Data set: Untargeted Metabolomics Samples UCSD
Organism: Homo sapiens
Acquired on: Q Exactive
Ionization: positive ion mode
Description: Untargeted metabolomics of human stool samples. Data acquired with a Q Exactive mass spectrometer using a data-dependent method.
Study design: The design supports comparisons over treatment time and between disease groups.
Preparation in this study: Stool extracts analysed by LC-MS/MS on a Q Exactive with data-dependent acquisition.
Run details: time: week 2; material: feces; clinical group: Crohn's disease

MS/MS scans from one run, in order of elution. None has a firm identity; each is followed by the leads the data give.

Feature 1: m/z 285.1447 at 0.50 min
* 70.0655=0.07 "C4H8N+"
* 84.0810=0.03 "C5H10N+"
* 86.0966=0.02 "C5H12N+ loss of C8H9NO5"
* 141.1026=0.02 "C7H13N2O+ loss of C6H8O4"
* 197.0926=0.26 "C9H13N2O3+ loss of C4H8O2"
* 198.0961=0.02
* 215.1392=0.04 "C10H19N2O3+ loss of C3H2O2"
* 226.1314=0.12 "C11H18N2O3+•"
* 239.1026=0.02 "C11H15N2O4+ loss of C2H6O"
* 241.0820=0.15 "C10H13N2O5+ loss of C3H8"
* 242.0855=0.02
* 270.1211=0.14 "C12H18N2O5+•"
* 271.1246=0.02
* 285.1446=1.00 "precursor"
Annotation: Likely Palythene, CC=CN=C1CC(O)(CO)CC(NCC(=O)O)=C1OC (C13H20N2O5, [M+H]+). Likely class: Carboxylic acids and derivatives. Confidence 0.72.
Structure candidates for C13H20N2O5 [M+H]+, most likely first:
  Palythene, CC=CN=C1CC(O)(CO)CC(NCC(=O)O)=C1OC, p=0.72
  COC1=C(NCC(=O)O)CCCCCC1=NCC(=O)O, p=0.04
  other, p=0.24

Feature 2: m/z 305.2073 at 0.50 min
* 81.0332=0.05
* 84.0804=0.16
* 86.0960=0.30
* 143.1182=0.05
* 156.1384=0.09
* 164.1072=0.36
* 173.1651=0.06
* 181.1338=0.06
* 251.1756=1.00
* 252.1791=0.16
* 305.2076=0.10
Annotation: Neutral losses: 3 H2O to 251.1756. Tentative formulas, best first: C14H29N2O5+ (score 0.63, explains 80%). The first would be C14H28N2O5 as [M+H]+. Under C14H29N2O5+: fragment formulas: 251.1756 C14H23N2O2+, 173.1651 C9H21N2O+, 164.1072 C10H14NO+, 156.1384 C9H18NO+, 143.1182 C7H15N2O+, 86.0960 C5H12N+, 84.0804 C5H10N+, 81.0332 C5H5O+. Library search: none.

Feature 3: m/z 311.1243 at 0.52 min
* 70.0655=0.66 "C4H8N+"
* 72.0812=0.24 "C4H10N+"
* 84.0446=0.36 "C4H6NO+"
* 84.0809=0.94 "C5H10N+"
* 86.0966=0.64 "C5H12N+"
* 120.0810=1.00 "C8H10N+ loss of C6H9NO6"
* 130.0867=0.38 "C6H12NO2+ loss of C8H7NO4"
* 136.0761=0.97 "C8H10NO+ loss of C6H9NO5"
* 165.0549=0.52 "C9H9O3+ loss of C5H10N2O3"
* 166.0863=0.36 "C9H12NO2+ loss of C5H7NO4"
* 182.0816=0.70 "C9H12NO3+ loss of C5H7NO3"
* 213.1236=0.36 "C10H17N2O3+ loss of C4H2O3"
* 247.1081=0.51 "C13H15N2O3+ loss of CH2O2 + H2O"
* 293.1123=0.36
Annotation: [M+H]+ of C14H18N2O6; probably alpha-Glutamyl-Tyrosine, NC(CCC(=O)O)C(=O)NC(Cc1ccc(O)cc1)C(=O)O or a near isomer. Likely class: Carboxylic acids and derivatives. Confidence 0.70.
Structure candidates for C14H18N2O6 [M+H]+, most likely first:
  alpha-Glutamyl-Tyrosine, NC(CCC(=O)O)C(=O)NC(Cc1ccc(O)cc1)C(=O)O, p=0.70
  other, p=0.30

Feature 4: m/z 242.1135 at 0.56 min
* 70.0655=0.14 "C4H8N+ loss of C6H8N2O4"
* 84.0809=0.33 "C5H10N+ loss of C5H6N2O4"
* 86.0966=0.35 "C5H12N+ loss of C5H4N2O4"
* 121.0650=0.40 "C8H9O+ loss of C2H7N3O3"
* 127.0505=0.14 "C5H7N2O2+ loss of C5H9NO2"
* 141.1026=0.13 "C7H13N2O+ loss of C3H3NO3"
* 164.0821=0.36 "C8H10N3O+ loss of C2H6O3"
* 197.1290=0.12
* 197.1654=0.11
* 210.0877=0.99 "C9H12N3O3+ loss of CH4O"
* 211.0911=0.11
* 214.1189=0.26 "C9H16N3O3+ loss of CO"
* 225.1599=0.47
* 242.1135=1.00 "precursor"
Annotation: Ion C10H16N3O4+, likely [M+H]+ of C10H15N3O4; structure open. Confidence 0.77.

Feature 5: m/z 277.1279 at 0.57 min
* 70.0655=0.26 "C4H8N+"
* 72.0811=0.23 "C4H10N+"
* 84.0810=0.59 "C5H10N+ loss of C6H8N3NaO3"
* 86.0966=0.54 "C5H12N+ loss of C6H6N3NaO3"
* 100.0758=0.38 "C5H10NO+ loss of C6H8N3NaO2"
* 101.0598=0.29 "C5H9O2+ loss of C6H9N4NaO"
* 116.0709=0.18 "C5H10NO2+ loss of C6H8N3NaO"
* 118.0865=0.66 "C5H12NO2+ loss of C6H6N3NaO"
* 120.0811=0.19 "C8H10N+ loss of C3H8N3NaO3"
* 130.0866=0.18 "C6H12NO2+ loss of C5H6N3NaO"
* 214.1440=0.21
* 223.1443=0.86
* 260.1493=0.24
* 277.1283=1.00 "precursor"
Annotation: Ion formula C11H18N4NaO3+; adduct and structure open. This ion alone may not settle the call. Confidence 0.94.

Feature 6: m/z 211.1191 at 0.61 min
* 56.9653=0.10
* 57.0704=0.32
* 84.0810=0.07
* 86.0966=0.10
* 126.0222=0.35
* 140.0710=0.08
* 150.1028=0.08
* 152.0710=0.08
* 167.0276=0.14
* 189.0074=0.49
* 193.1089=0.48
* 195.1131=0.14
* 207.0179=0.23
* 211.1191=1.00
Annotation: Neutral losses: H2O to 193.1089. Small ions: 152.0710 C8H10NO2+, 150.1028 C8H12N3+, 140.0710 C7H10NO2+, 86.0966 C5H12N+, 84.0810 C5H10N+, 57.0704 C4H9+. No confident formula. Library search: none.

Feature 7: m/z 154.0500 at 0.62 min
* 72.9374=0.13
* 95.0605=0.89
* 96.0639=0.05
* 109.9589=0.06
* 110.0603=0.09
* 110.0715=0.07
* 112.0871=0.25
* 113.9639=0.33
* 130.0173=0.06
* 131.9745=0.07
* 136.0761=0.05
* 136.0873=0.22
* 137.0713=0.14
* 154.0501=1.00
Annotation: Tentative composition C7H8NO3+. This scan alone may not settle the call. Some main peaks are unassigned, so the spectrum may be mixed.

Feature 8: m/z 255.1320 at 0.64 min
* 70.0654=0.08 "C4H8N+ loss of C6H12NNaO4"
* 72.0810=0.12 "C4H10N+ loss of C6H10NNaO4"
* 84.0809=0.14 "C5H10N+ loss of C5H10NNaO4"
* 89.0598=0.11 "C4H9O2+ loss of C6H11N2NaO2"
* 115.0392=0.27 "C5H7O3+ loss of C5H13N2NaO"
* 123.0443=0.14 "C7H7O2+ loss of C3H13N2NaO2"
* 142.0478=0.40 "C4H9NNaO3+ loss of C6H11NO"
* 169.1338=0.09 "C9H17N2O+ loss of CH3NaO3"
* 195.1134=0.20 "C10H15N2O2+ loss of H5NaO2"
* 197.1291=0.27 "C10H17N2O2+ loss of H3NaO2"
* 211.1057=0.24 "C8H16N2NaO3+ loss of C2H4O"
* 238.1185=0.11
* 240.1345=0.27
* 255.1318=1.00 "precursor"
Annotation: Ion C10H20N2NaO4+, likely [M+Na]+ of C10H20N2O4; structure open. Likely class: Carboxylic acids and derivatives. This scan alone may not settle the call. Confidence 0.89.
